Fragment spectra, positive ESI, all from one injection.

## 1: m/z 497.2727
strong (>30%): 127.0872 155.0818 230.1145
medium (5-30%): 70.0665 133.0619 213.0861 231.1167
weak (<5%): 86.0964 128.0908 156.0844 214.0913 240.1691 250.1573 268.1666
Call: Fragments: 230.1145 C9H16N3O4+, 155.0818 C7H11N2O2+, 127.0872 C6H11N2O+. [M+H]+ of C22H36N6O7; a weak lead is CCC(C)C(NC(=O)C1CCCN1C(=O)CN)C(=O)N1CCCC1C(=O)NC(CC(N)=O)C(=O)O or something close to it. Class: Polypeptides. (p = 0.52). tR 2.4 min.
Candidates for C22H36N6O7 [M+H]+, with the chance of each: CCC(C)C(NC(=O)C1CCCN1C(=O)CN)C(=O)N1CCCC1C(=O)NC(CC(N)=O)C(=O)O, p=30% | CC(C)CC(NC(=O)C1CCCN1C(=O)CN)C(=O)N1CCCC1C(=O)NC(CC(N)=O)C(=O)O (in silico), p=10% | none of these, p=60%

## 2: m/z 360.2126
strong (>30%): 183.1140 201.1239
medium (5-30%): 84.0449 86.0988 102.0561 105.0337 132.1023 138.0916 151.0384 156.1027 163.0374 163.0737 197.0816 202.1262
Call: Fragment formulas: 201.1239 C9H17N2O3+, 183.1140 C9H15N2O2+. [M+H]+ of C16H29N3O6; a weak lead is Glu-Val-Leu, CC(C)CC(NC(=O)C(NC(=O)C(N)CCC(=O)O)C(C)C)C(=O)O or something close to it. (p = 0.51). tR 2.5 min.
Candidates for C16H29N3O6 [M+H]+, with the chance of each: Glu-Val-Leu, CC(C)CC(NC(=O)C(NC(=O)C(N)CCC(=O)O)C(C)C)C(=O)O, p=32% | Glu-Val-Ile, CCC(C)C(NC(=O)C(NC(=O)C(N)CCC(=O)O)C(C)C)C(=O)O, p=11% | none of these, p=57%

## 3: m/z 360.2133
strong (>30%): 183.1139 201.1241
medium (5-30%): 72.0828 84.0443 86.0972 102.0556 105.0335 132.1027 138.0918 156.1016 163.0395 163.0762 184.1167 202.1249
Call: Peaks explained: 201.1241 C9H17N2O3+, 183.1139 C9H15N2O2+, 138.0918 C8H12NO+. [M+H]+ of C16H29N3O6; a weak lead is Glu-Val-Leu, CC(C)CC(NC(=O)C(NC(=O)C(N)CCC(=O)O)C(C)C)C(=O)O or something close to it. (p = 0.52). tR 2.5 min.
Candidates for C16H29N3O6 [M+H]+, with the chance of each: Glu-Val-Leu, CC(C)CC(NC(=O)C(NC(=O)C(N)CCC(=O)O)C(C)C)C(=O)O, p=32% | Glu-Val-Ile, CCC(C)C(NC(=O)C(NC(=O)C(N)CCC(=O)O)C(C)C)C(=O)O, p=11% | none of these, p=57%

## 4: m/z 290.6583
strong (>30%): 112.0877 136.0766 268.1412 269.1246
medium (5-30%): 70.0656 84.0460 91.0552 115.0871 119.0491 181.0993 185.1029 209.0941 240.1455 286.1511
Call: Low-mass fragments fit 84.0460 C4H6NO+, 70.0656 C4H8N+. Formula: undetermined. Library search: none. tR 2.5 min.

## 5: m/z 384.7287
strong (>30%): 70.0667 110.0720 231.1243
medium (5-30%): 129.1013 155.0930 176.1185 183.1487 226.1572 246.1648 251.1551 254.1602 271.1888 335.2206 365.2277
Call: Low-mass fragments fit 70.0667 C4H8N+. Commonly read as 70.0667 (proline immonium), though other structures fit. Formula: undetermined. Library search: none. tR 2.7 min.

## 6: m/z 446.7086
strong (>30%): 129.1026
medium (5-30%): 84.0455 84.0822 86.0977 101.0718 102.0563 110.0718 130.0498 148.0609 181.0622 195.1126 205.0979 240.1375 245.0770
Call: Low-mass fragments fit 102.0563 C4H8NO2+, 86.0977 C5H12N+, 84.0822 C5H10N+. Commonly read as 86.0977 (leucine or isoleucine immonium), 84.0822 (lysine or pipecolate immonium), though other structures fit. Formula: undetermined. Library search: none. tR 2.7 min.

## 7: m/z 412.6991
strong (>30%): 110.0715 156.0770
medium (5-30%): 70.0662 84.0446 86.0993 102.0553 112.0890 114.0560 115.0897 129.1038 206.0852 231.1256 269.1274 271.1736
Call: Low-mass fragments fit 102.0553 C4H8NO2+, 84.0446 C4H6NO+, 70.0662 C4H8N+. Commonly read as 84.0446 (glutamate or glutamine fragment), 70.0662 (proline immonium), though other structures fit. Formula: undetermined. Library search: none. tR 2.8 min.

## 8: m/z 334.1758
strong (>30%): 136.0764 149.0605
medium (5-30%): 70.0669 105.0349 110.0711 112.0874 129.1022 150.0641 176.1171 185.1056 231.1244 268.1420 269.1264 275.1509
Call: Tentative formulas, best first: C17H24N3O4+, score 0.40. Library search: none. tR 2.8 min.

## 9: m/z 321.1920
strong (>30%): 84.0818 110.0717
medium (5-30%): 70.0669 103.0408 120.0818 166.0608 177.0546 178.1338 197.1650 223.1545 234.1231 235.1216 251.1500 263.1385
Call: Low-mass fragments fit 120.0818 C8H10N+, 84.0818 C5H10N+. Commonly read as 120.0818 (phenylalanine immonium), 84.0818 (lysine or pipecolate immonium), though other structures fit. Tentative formulas, best first: C16H25N4O3+, score 0.19. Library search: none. tR 2.8 min.

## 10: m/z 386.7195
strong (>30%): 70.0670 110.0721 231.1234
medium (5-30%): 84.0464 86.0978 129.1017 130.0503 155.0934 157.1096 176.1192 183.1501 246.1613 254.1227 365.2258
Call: Low-mass fragments fit 130.0503 C5H8NO3+, 86.0978 C5H12N+. Commonly read as 86.0978 (leucine or isoleucine immonium), though other structures fit. Formula: undetermined. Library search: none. tR 2.8 min.

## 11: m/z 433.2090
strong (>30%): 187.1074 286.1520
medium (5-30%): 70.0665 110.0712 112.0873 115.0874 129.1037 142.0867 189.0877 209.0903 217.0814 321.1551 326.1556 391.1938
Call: Low-mass fragments fit 129.1037 C6H13N2O+, 115.0874 C5H11N2O+, 70.0665 C4H8N+. Commonly read as 70.0665 (proline immonium), though other structures fit. Formula: undetermined. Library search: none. tR 2.8 min.

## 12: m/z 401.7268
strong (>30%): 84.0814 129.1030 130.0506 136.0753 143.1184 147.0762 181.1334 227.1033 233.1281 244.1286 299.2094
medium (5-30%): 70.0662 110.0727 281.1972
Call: Low-mass fragments fit 84.0814 C5H10N+, 70.0662 C4H8N+. Commonly read as 84.0814 (lysine or pipecolate immonium), 70.0662 (proline immonium), though other structures fit. Formula: undetermined. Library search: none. tR 2.9 min.

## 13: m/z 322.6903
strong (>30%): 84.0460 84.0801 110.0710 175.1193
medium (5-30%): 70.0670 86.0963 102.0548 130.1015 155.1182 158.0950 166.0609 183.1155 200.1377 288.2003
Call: Low-mass fragments fit 86.0963 C5H12N+, 84.0801 C5H10N+, 84.0460 C4H6NO+. Commonly read as 86.0963 (leucine or isoleucine immonium), 84.0801 (lysine or pipecolate immonium), 84.0460 (glutamate or glutamine fragment), though other structures fit. Formula: undetermined. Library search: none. tR 2.9 min.

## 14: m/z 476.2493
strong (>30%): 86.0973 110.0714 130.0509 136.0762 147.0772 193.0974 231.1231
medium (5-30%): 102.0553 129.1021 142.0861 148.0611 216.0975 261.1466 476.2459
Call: Low-mass fragments fit 102.0553 C4H8NO2+, 86.0973 C5H12N+. Commonly read as 86.0973 (leucine or isoleucine immonium), though other structures fit. Formula: undetermined. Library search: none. tR 3.0 min.

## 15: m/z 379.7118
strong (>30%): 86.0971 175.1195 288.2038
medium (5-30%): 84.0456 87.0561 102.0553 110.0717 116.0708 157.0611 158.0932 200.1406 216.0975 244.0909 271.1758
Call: Low-mass fragments fit 116.0708 C5H10NO2+, 102.0553 C4H8NO2+, 86.0971 C5H12N+. Commonly read as 86.0971 (leucine or isoleucine immonium), though other structures fit. Formula: undetermined. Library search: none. tR 3.0 min.

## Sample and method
Source given for the study: food metagenome
MS platform: maXis
Preparation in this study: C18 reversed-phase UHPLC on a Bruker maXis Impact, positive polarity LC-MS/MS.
Material: home made stuffed peppers (cumin, salt, pepper, creamcheese, chedar cheese, mozerella cheese, bacon, jalipino peppers)
Setting: food
Method: maXis Impact C18 RP-UHPLC positive mode
Data set: GFOP CMI workshop test data
Repository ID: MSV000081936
